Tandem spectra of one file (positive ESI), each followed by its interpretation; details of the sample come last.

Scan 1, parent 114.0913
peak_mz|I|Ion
114.0913|275|C6H12NO+ precursor
96.0811|106|C6H10N+ (H2O lost)
79.0539|130|C6H7+ (H2O + NH3 lost)
69.0698|208|C5H9+ (CH3NO lost)
55.0542|95|C4H7+ (C2H5NO lost)
44.0501|1000|C2H6N+ (C4H6O lost)
44.0138|195|CH2NO+ (C5H10 lost)
43.0548|141|C3H7+ (C3H5NO lost)
43.0297|86|
41.0391|91|C3H5+ (C3H7NO lost)
Identity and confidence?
Likely Caprolactam, OC1=NCCCCC1 (C6H11NO, [M+H]+). Likely class: Lactams. (p = 0.80). RT 1.4 min.
Chance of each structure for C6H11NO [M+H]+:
- 0.80 Caprolactam, OC1=NCCCCC1
- 0.09 Cyclohexanone oxime, ON=C1CCCCC1
- 0.11 not listed

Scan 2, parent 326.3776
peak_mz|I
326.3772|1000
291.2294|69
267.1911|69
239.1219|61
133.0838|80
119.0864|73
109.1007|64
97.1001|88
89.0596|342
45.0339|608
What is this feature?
Best ion formula, uncertain: C22H48N+. RT 1.5 min.

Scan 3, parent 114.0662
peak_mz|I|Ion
114.0658|106|C4H8N3O+ precursor
96.0809|209|
79.0539|256|
69.0700|270|
55.0544|159|
55.0181|129|C3H3O+ (CH5N3 lost)
44.0501|1000|C2H6N+ (C2H2N2O lost)
44.0136|427|CH2NO+ (C3H6N2 lost)
43.0545|195|C3H7+ (CHN3O lost)
41.0391|209|C3H5+ (CH3N3O lost)
What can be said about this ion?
Best ion formula, uncertain: C4H8N3O+. This spectrum alone may not be enough to confirm it. (p = 0.81). RT 1.4 min.
Chance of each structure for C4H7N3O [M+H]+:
- 0.35 Creatinine, CN1CC(=O)NC1=N
- 0.65 not listed

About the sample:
Organism or sample type: Homo sapiens
Mass spectrometer: 6545 Q-TOF LC/MS
Run details: dose: 20 uL injection
Data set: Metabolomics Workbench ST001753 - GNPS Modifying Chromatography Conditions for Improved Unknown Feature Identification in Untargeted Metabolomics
